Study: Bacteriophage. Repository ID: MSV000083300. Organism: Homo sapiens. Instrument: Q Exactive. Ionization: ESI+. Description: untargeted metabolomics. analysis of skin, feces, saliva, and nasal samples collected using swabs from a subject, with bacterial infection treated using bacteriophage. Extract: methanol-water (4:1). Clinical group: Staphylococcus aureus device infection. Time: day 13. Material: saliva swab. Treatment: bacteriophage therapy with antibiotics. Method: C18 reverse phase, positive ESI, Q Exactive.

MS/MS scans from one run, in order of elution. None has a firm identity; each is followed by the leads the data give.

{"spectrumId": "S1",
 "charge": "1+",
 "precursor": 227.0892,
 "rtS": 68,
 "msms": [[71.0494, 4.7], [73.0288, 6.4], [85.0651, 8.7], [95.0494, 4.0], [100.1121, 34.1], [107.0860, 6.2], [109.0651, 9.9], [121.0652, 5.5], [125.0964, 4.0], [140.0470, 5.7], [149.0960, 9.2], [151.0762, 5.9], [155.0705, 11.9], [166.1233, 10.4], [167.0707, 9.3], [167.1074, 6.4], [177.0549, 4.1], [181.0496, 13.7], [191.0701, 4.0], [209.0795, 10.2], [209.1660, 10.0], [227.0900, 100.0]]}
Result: Losses from the precursor: H2O to 209.0795. Small ions: 155.0705 C8H11O3+, 125.0964 C8H13O+, 85.0651 C5H9O+, 73.0288 C3H5O2+, 71.0494 C4H7O+.

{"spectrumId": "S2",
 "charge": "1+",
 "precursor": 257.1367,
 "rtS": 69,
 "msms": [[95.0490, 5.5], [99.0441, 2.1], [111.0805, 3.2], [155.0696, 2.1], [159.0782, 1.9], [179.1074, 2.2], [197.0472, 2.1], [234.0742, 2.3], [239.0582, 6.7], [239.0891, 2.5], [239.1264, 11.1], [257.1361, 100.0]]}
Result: Losses from the precursor: H2O to 239.1264. Best ion formula, uncertain: C11H22NaO5+. A better scan would help confirm this.

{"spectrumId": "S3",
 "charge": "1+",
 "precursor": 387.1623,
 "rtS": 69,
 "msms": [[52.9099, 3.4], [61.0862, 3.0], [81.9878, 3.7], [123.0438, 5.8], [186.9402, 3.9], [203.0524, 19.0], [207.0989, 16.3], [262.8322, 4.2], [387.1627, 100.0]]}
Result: Losses from the precursor: C6H12O6 to 207.0989. Best ion formula, uncertain: C16H28NaO9+.

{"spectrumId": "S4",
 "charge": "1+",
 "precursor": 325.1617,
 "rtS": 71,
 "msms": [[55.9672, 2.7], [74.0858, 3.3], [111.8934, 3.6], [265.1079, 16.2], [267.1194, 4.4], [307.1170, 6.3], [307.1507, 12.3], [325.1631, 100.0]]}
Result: Losses from the precursor: H2O to 307.1507. The ion is C15H26NaO6+. A better scan would help confirm this.

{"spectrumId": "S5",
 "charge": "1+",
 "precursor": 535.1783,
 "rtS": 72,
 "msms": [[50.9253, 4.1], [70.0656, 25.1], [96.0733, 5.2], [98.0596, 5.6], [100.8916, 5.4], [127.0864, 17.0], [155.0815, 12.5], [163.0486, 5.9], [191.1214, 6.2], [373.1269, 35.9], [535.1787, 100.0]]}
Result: Losses from the precursor: C6H10O5 to 373.1269. Small ions: 155.0815 C7H11N2O2+, 127.0864 C6H11N2O+, 70.0656 C4H8N+. Often a marker: 70.0656 (proline immonium); isomers are possible.

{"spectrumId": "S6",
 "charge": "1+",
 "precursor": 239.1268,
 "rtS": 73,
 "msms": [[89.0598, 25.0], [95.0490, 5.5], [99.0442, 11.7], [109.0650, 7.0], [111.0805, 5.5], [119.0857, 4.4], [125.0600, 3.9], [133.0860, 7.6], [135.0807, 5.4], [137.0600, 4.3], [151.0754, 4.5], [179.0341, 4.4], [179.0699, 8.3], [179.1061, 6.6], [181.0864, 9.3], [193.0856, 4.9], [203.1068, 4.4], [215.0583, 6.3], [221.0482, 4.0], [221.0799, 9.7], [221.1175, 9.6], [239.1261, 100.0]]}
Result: Losses from the precursor: H2O to 221.1175, 2 H2O to 203.1068, C2H6O to 193.0856, C2H4O2 to 179.1061. Small ions: 135.0807 C9H11O+, 133.0860 C6H13O3+, 119.0857 C9H11+, 111.0805 C7H11O+, 109.0650 C7H9O+, 99.0442 C5H7O2+, 95.0490 C6H7O+, 89.0598 C4H9O2+. Often a marker: 133.0860 (polyethylene glycol unit), 89.0598 (polyethylene glycol unit); isomers are possible.

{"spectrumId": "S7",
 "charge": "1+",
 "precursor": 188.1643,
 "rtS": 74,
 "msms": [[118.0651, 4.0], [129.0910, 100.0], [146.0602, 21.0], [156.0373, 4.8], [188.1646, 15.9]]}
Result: Losses from the precursor: C3H9N to 129.0910. Ion C10H22NO2+, likely [M]+ of C10H22NO2; structure open.
Possible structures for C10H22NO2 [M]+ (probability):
  trimethyl(2-pentanoyloxyethyl)azanium, CCCCC(=O)OCC[N+](C)(C)C (0.19)
  trimethyl-[2-(3-methylbutanoyloxy)ethyl]azanium, CC(C)CC(=O)OCC[N+](C)(C)C (0.16)
  other (0.65)

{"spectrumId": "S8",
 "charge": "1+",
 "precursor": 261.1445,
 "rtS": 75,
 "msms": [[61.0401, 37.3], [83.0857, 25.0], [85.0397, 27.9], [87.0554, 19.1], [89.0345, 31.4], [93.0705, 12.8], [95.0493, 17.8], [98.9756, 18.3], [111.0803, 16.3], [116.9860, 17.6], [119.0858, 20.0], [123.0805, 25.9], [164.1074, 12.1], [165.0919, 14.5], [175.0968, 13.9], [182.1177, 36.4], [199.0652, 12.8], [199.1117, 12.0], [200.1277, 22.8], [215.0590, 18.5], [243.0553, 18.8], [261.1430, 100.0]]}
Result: Small ions: 123.0805 C8H11O+, 119.0858 C9H11+, 111.0803 C7H11O+, 95.0493 C6H7O+, 93.0705 C7H9+, 87.0554 C3H7N2O+, 85.0397 C3H5N2O+, 83.0857 C6H11+. Tentative formulas, best first: C11H21N2O5+, score 0.35.
